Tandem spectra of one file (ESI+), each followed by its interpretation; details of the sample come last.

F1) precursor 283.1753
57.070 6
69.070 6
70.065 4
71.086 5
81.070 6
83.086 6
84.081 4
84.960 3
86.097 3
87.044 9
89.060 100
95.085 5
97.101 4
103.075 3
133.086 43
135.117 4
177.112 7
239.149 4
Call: [M+H]+ of C12H26O7, probably Hexaethylene glycol, OCCOCCOCCOCCOCCOCCO. Class: Organooxygen compounds. Elutes at 2.1 min.
Possible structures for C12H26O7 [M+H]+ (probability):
  Hexaethylene glycol, OCCOCCOCCOCCOCCOCCO, p=0.87
  other, p=0.13
Peak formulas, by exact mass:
  57.070 = C4H9+
  69.070 = C5H9+
  71.086 = C5H11+
  81.070 = C6H9+
  83.086 = C6H11+
  87.044 = C4H7O2+
  89.060 = C4H9O2+ from *CCOCCO
  95.085 = C7H11+
  97.101 = C7H13+
  177.112 = C8H17O4+ from *CCOCCOCCOCCO
  239.149 = C10H23O6+ (C2H4O lost)

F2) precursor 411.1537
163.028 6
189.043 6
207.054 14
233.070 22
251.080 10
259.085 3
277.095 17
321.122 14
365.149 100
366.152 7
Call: Tentative formulas, best first: C14H27N4O8S+ (92% of fragment height). Neutral losses: CH2O2 to 365.149. Elutes at 2.1 min.

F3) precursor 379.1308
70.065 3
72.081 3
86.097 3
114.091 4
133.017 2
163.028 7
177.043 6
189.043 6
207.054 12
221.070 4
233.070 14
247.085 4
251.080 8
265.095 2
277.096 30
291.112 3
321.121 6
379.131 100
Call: Reads as metal adduct ion. Elutes at 2.1 min.

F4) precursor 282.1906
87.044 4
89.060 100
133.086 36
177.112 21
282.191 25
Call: [M+NH4]+ of C12H24O6, probably 18-Crown-6, C1COCCOCCOCCOCCOCCO1. Class: Organooxygen compounds. Elutes at 2.1 min.
Possible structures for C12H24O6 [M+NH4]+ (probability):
  18-Crown-6, C1COCCOCCOCCOCCOCCO1, p=0.79
  other, p=0.21
Peak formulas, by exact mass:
  89.060 = C4H9O2+
  177.112 = C8H17O4+
  282.191 = precursor

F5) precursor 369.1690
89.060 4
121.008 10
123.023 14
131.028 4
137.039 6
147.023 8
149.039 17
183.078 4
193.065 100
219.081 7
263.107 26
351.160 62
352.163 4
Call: Tentative formulas, best first: C16H26N4O4P+ (93% of fragment height). Neutral losses: H2O to 351.160. Elutes at 2.2 min.

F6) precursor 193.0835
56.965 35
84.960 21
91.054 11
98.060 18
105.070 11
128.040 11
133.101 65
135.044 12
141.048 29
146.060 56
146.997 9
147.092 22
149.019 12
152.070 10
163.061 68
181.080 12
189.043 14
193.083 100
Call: Low-mass fragments fit 147.092 C9H11N2+, 98.060 C5H8NO+. Elutes at 2.2 min.

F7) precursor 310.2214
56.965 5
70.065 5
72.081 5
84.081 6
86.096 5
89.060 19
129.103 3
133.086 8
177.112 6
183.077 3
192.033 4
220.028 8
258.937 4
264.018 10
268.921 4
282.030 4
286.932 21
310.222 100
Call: Best ion formula, uncertain: C14H32NO6+. A better scan would help confirm this. Elutes at 2.2 min.

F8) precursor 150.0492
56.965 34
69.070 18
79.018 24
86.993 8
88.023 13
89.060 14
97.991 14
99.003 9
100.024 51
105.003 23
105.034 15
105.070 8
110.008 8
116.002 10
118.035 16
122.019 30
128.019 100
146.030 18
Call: Low-mass fragments fit 105.070 C8H9+. Elutes at 2.2 min.

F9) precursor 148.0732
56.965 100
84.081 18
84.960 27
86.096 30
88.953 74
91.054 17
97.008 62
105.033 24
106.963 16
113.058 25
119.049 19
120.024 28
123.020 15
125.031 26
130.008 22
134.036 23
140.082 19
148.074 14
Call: The ion is C7H11NNaO+. Another ion of the same compound would help confirm this. Some main peaks are unassigned, so the spectrum may be mixed. Elutes at 2.3 min.

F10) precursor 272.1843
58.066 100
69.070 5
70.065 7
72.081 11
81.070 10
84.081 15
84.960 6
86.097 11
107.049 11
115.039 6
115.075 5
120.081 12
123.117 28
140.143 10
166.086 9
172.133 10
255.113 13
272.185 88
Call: C14H26NO4+; most likely C14H25NO4 as [M+H]+. No structure assigned. Elutes at 2.3 min.
Possible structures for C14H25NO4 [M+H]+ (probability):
  COC(=O)CCC(=O)OC1CC(C)(C)NC(C)(C)C1, p=0.25
  CC1(C)CC(OC(=O)CCCC(=O)O)CC(C)(C)N1, p=0.23
  CC(CC(=O)OC1CC(C)(C)NC(C)(C)C1)C(=O)O, p=0.04
  other, p=0.48
Peak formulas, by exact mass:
  58.066 = C3H8N+
  69.070 = C5H9+
  70.065 = C4H8N+
  72.081 = C4H10N+
  81.070 = C6H9+
  84.081 = C5H10N+
  86.097 = C5H12N+
  107.049 = C7H7O+
  115.039 = C5H7O3+
  115.075 = C6H11O2+
  120.081 = C8H10N+
  123.117 = C9H15+
  140.143 = C9H18N+
  172.133 = C9H18NO2+
  272.185 = precursor

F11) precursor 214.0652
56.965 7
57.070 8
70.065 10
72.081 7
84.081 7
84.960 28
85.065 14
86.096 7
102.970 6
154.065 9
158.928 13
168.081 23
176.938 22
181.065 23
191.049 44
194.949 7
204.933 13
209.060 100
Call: Reads as calcium adduct ion (CaC10H12N3+). Elutes at 2.3 min.

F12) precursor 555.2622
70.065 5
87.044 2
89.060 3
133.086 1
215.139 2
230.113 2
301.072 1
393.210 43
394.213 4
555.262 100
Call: Neutral losses: C6H10O5 to 393.210. Low-mass fragments fit 89.060 C4H9O2+, 87.044 C4H7O2+, 70.065 C4H8N+. Elutes at 2.3 min.

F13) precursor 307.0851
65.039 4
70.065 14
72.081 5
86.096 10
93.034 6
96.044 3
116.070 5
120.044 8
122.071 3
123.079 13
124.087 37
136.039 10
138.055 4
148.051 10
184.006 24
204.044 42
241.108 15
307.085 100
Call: [M+H]+ of C13H14N4O3S, probably Cc1cc(C)nc(NS(=O)(=O)c2ccc(NC=O)cc2)n1. Elutes at 2.3 min.
Possible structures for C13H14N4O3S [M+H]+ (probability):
  Cc1cc(C)nc(NS(=O)(=O)c2ccc(NC=O)cc2)n1, p=0.71
  other, p=0.29
Peak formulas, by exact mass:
  65.039 = C5H5+
  70.065 = C4H8N+
  72.081 = C4H10N+
  93.034 = C6H5O+
  96.044 = C5H6NO+
  116.070 = C5H10NO2+
  120.044 = C7H6NO+ from *c1ccc(NC=O)cc1
  122.071 = C6H8N3+ from *Nc1nc(C)cc(C)n1
  123.079 = C6H9N3+•
  124.087 = C6H10N3+ from *Nc1nc(C)cc(C)n1
  136.039 = C7H6NO2+
  138.055 = C7H8NO2+
  148.051 = C7H6N3O+
  184.006 = C7H6NO3S+ from *S(=O)(=O)c1ccc(NC=O)cc1
  204.044 = C6H10N3O3S+
  241.108 = C13H13N4O+ (H2O2S lost)
  307.085 = precursor

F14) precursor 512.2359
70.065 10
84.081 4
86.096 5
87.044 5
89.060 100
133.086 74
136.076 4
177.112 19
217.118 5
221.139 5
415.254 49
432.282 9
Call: [M+NH4]+ of C18H38O13S, probably O=S(=O)(O)OCCOCCOCCOCCOCCOCCOCCOCCOCCO. Elutes at 2.3 min.
Possible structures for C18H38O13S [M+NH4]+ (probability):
  O=S(=O)(O)OCCOCCOCCOCCOCCOCCOCCOCCOCCO, p=0.71
  other, p=0.29
Peak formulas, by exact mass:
  87.044 = C4H7O2+
  89.060 = C4H9O2+ from *CCOCCO
  177.112 = C8H17O4+ from *CCOCCOCCOCCO
  221.139 = C10H21O5+ from *CCOCCOCCOCCOCCO
  415.254 = C18H39O10+ from *OCCOCCOCCOCCOCCOCCOCCOCCOCCO

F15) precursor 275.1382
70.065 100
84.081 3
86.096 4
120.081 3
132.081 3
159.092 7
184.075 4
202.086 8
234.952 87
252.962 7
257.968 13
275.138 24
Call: Best ion formula, uncertain: C15H19N2O3+. Elutes at 2.3 min.

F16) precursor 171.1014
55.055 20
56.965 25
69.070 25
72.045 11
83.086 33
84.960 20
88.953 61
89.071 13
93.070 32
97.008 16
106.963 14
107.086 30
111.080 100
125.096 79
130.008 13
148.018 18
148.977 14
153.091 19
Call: C9H15O3+; most likely C9H14O3 as [M+H]+. No structure assigned. Elutes at 2.3 min.
Peak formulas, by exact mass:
  55.055 = C4H7+
  69.070 = C5H9+
  83.086 = C6H11+ (C3H4O3 lost)
  93.070 = C7H9+ (C2H6O3 lost)
  107.086 = C8H11+ (CH2O2 + H2O lost)
  111.080 = C7H11O+ (C2H4O2 lost)
  125.096 = C8H13O+ (CH2O2 lost)
  153.091 = C9H13O2+ (H2O lost)

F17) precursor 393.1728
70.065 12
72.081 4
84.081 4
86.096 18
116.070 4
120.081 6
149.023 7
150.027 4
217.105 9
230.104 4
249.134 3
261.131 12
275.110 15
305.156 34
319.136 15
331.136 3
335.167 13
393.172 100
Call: Neutral losses: C5H8O4 to 261.131. Low-mass fragments fit 120.081 C8H10N+, 116.070 C5H10NO2+, 86.096 C5H12N+, 84.081 C5H10N+, 72.081 C4H10N+, 70.065 C4H8N+. Elutes at 2.3 min.

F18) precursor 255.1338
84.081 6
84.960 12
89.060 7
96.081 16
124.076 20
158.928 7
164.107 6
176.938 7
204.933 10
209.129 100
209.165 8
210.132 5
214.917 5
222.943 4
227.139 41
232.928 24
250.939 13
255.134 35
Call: C12H19N2O4+; most likely C12H18N2O4 as [M+H]+. No structure assigned. Elutes at 2.3 min.
Possible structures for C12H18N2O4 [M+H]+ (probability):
  CC(C)C1OC(=O)C2CCCN2C(=O)CNC1=O (in silico), p=0.11
  CCC1CCC2(CC1)NC(=O)N(CC(=O)O)C2=O, p=0.11
  other, p=0.78
Peak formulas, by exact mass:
  84.081 = C5H10N+
  89.060 = C4H9O2+
  96.081 = C6H10N+
  124.076 = C7H10NO+
  164.107 = C10H14NO+ (C2H5NO3 lost)
  209.129 = C11H17N2O2+ (CH2O2 lost)
  227.139 = C11H19N2O3+ (CO lost)
  255.134 = precursor

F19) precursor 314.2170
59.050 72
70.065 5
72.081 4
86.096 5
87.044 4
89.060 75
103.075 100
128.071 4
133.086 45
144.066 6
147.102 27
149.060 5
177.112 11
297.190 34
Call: [M+NH4]+ of C13H28O7, probably hexaethylene glycol monomethyl ether, COCCOCCOCCOCCOCCOCCO. Elutes at 2.4 min.
Possible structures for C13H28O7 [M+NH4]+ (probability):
  hexaethylene glycol monomethyl ether, COCCOCCOCCOCCOCCOCCO, p=0.78
  other, p=0.22
Peak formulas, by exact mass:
  59.050 = C3H7O+
  89.060 = C4H9O2+
  103.075 = C5H11O2+ from *CCOCCOC
  147.102 = C7H15O3+ from *CCOCCOCCOC
  149.060 = C9H9O2+
  297.190 = C13H29O7+ (NH3 lost)

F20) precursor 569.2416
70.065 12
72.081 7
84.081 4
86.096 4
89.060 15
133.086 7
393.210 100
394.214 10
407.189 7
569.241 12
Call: Neutral losses: C6H8O6 to 393.210. Low-mass fragments fit 89.060 C4H9O2+, 72.081 C4H10N+, 70.065 C4H8N+. Elutes at 2.4 min.

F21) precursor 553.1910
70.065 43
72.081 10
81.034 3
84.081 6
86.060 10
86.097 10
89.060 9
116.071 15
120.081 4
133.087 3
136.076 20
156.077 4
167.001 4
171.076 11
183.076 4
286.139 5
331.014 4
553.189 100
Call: Low-mass fragments fit 171.076 C7H11N2O3+, 156.077 C6H10N3O2+, 136.076 C8H10NO+, 120.081 C8H10N+, 116.071 C5H10NO2+, 89.060 C4H9O2+, 86.097 C5H12N+, 86.060 C4H8NO+, 84.081 C5H10N+, 81.034 C5H5O+, 72.081 C4H10N+, 70.065 C4H8N+. Elutes at 2.4 min.

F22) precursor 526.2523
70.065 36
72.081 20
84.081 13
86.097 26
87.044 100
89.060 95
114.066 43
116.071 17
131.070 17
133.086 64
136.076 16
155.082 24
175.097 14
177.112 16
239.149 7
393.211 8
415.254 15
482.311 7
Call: Low-mass fragments fit 136.076 C8H10NO+, 131.070 C6H11O3+, 116.071 C5H10NO2+, 89.060 C4H9O2+, 87.044 C4H7O2+, 86.097 C5H12N+, 84.081 C5H10N+, 72.081 C4H10N+, 70.065 C4H8N+. Elutes at 2.4 min.

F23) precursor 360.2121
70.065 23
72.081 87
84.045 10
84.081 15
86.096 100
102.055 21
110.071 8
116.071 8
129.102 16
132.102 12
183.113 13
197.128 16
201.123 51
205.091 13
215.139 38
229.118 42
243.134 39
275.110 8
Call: C16H30N3O6+; most likely C16H29N3O6 as [M+H]+. No structure assigned. Elutes at 2.4 min.
Possible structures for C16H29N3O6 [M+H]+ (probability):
  Val-Glu-Ile, CCC(C)C(NC(=O)C(CCC(=O)O)NC(=O)C(N)C(C)C)C(=O)O, p=0.07
  Glu-Val-Ile, CCC(C)C(NC(=O)C(NC(=O)C(N)CCC(=O)O)C(C)C)C(=O)O, p=0.03
  other, p=0.90
Peak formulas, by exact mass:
  70.065 = C4H8N+
  72.081 = C4H10N+
  84.045 = C4H6NO+
  84.081 = C5H10N+
  86.096 = C5H12N+
  102.055 = C4H8NO2+
  110.071 = C5H8N3+
  116.071 = C5H10NO2+
  129.102 = C6H13N2O+
  132.102 = C6H14NO2+
  183.113 = C9H15N2O2+
  197.128 = C10H17N2O2+
  201.123 = C9H17N2O3+
  215.139 = C10H19N2O3+
  229.118 = C10H17N2O4+
  243.134 = C11H19N2O4+

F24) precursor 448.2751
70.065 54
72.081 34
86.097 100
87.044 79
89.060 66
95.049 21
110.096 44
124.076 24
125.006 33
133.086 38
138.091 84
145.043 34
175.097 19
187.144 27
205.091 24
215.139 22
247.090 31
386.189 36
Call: Best ion formula, uncertain: C18H42NO11+. Another ion of the same compound would help confirm this. Elutes at 2.4 min.
Peak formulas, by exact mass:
  70.065 = C4H8N+
  72.081 = C4H10N+
  86.097 = C5H12N+
  87.044 = C4H7O2+
  89.060 = C4H9O2+
  95.049 = C6H7O+
  110.096 = C7H12N+
  124.076 = C7H10NO+
  138.091 = C8H12NO+
  175.097 = C8H15O4+

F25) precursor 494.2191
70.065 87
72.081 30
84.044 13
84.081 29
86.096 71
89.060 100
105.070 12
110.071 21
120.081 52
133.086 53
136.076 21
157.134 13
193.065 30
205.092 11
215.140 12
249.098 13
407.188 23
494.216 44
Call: Low-mass fragments fit 157.134 C8H17N2O+, 136.076 C8H10NO+, 120.081 C8H10N+, 105.070 C8H9+, 89.060 C4H9O2+, 86.096 C5H12N+, 84.081 C5H10N+, 84.044 C4H6NO+, 72.081 C4H10N+, 70.065 C4H8N+. Elutes at 2.4 min.

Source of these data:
Source: Homo sapiens
Acquired on: Q Exactive
Study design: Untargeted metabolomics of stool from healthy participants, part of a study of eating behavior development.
Method: C18 RP-UHPLC, Q Exactive, positive mode
Material: stool
Clinical group: healthy
Extract: ethanol-water (9:1)
Data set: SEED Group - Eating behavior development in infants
